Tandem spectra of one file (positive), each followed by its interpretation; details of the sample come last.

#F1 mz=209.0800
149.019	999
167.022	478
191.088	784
Best ion formula, uncertain: C11H13O4+. This scan alone may not settle the call. Some main peaks are unassigned, so the spectrum may be mixed. RT = 1914 s

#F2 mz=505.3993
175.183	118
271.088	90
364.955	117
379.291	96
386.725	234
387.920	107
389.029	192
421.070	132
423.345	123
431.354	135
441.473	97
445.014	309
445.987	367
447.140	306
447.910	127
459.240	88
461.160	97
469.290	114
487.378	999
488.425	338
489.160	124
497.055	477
Best ion formula, uncertain: C30H53N2O4+. This scan alone may not settle the call. Some main peaks are unassigned, so the spectrum may be mixed. RT = 1890 s

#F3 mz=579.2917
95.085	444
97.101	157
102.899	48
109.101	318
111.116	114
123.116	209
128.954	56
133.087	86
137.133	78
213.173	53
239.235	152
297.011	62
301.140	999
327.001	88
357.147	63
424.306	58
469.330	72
Best ion formula, uncertain: C32H44NaO8+. Confidence 0.59. RT = 1825 s.
Fragment ions: 357.147: C22H22NaO3+; 301.140: C16H22NaO4+; 239.235: C16H31O+; 137.133: C10H17+; 123.116: C9H15+; 111.116: C8H15+; 109.101: C8H13+; 97.101: C7H13+; 95.085: C7H11+

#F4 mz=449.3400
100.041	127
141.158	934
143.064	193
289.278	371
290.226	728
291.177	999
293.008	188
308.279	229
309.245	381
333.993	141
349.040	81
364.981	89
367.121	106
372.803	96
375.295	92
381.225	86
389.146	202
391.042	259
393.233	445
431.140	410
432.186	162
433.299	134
Best ion formula, uncertain: C26H45N2O4+. This scan alone may not settle the call. Some main peaks are unassigned, so the spectrum may be mixed. RT = 1831 s

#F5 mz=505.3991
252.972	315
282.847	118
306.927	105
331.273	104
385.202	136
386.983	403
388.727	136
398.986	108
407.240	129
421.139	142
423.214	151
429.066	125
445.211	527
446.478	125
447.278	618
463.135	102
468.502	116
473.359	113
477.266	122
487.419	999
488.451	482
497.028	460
Best ion formula, uncertain: C30H53N2O4+. This scan alone may not settle the call. Some main peaks are unassigned, so the spectrum may be mixed. RT = 1832 s

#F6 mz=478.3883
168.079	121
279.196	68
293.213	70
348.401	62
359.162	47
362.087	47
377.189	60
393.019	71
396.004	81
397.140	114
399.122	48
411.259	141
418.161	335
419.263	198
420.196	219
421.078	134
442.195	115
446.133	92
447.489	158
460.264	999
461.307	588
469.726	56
Best ion formula, uncertain: C29H52NO4+. Some main peaks are unassigned, so the spectrum may be mixed. RT = 1921 s

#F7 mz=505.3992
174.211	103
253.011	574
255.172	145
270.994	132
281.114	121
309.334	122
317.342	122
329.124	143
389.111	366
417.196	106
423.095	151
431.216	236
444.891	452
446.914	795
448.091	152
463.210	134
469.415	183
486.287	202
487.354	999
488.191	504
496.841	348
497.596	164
Best ion formula, uncertain: C30H53N2O4+. This scan alone may not settle the call. Some main peaks are unassigned, so the spectrum may be mixed. RT = 1865 s

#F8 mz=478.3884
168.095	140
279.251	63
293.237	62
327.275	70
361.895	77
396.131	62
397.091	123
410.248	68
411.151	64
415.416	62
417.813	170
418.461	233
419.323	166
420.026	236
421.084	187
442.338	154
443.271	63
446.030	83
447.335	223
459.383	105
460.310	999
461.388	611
Best ion formula, uncertain: C29H52NO4+. Some main peaks are unassigned, so the spectrum may be mixed. RT = 1882 s

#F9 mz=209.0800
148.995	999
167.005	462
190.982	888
Best ion formula, uncertain: C11H13O4+. This scan alone may not settle the call. Some main peaks are unassigned, so the spectrum may be mixed. RT = 1859 s

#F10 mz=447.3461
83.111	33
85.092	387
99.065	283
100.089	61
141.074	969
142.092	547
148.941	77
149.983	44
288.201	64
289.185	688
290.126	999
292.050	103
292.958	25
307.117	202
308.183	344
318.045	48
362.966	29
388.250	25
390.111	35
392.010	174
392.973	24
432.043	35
Best ion formula, uncertain: C28H47O4+. Some main peaks are unassigned, so the spectrum may be mixed. RT = 1902 s

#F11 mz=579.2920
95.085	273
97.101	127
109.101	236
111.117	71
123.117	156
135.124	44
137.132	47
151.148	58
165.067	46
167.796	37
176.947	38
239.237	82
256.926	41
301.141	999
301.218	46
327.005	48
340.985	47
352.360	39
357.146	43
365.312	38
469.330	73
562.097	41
Best ion formula, uncertain: C32H44NaO8+. Confidence 0.59. RT = 1906 s.
Fragment ions: 357.146: C22H22NaO3+; 301.218: C20H29O2+; 301.141: C16H22NaO4+; 239.237: C16H31O+; 151.148: C11H19+; 137.132: C10H17+; 123.117: C9H15+; 111.117: C8H15+; 109.101: C8H13+; 97.101: C7H13+; 95.085: C7H11+

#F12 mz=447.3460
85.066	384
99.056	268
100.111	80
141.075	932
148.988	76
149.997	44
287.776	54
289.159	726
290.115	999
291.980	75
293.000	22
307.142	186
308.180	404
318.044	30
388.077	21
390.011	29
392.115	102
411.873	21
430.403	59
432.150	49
Best ion formula, uncertain: C28H47O4+. Some main peaks are unassigned, so the spectrum may be mixed. RT = 1865 s

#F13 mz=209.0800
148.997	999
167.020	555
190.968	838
Best ion formula, uncertain: C11H13O4+. This scan alone may not settle the call. Some main peaks are unassigned, so the spectrum may be mixed. RT = 1845 s

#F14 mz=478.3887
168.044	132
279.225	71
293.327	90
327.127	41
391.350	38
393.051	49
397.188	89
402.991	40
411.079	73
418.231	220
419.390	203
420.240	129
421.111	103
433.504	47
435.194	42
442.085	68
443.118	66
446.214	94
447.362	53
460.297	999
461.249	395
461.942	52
Best ion formula, uncertain: C29H52NO4+. Some main peaks are unassigned, so the spectrum may be mixed. RT = 1856 s

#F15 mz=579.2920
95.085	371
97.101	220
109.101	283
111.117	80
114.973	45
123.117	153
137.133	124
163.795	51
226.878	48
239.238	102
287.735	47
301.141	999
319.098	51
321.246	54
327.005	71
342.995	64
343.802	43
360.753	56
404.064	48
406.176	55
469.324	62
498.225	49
Best ion formula, uncertain: C32H44NaO8+. Confidence 0.59. RT = 1852 s.
Fragment ions: 301.141: C16H22NaO4+; 239.238: C16H31O+; 137.133: C10H17+; 123.117: C9H15+; 111.117: C8H15+; 109.101: C8H13+; 97.101: C7H13+; 95.085: C7H11+

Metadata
MS platform: LTQ Velos ETD
Method: LC-MS/MS lipidomics, positive mode
Run type: blank
Dataset: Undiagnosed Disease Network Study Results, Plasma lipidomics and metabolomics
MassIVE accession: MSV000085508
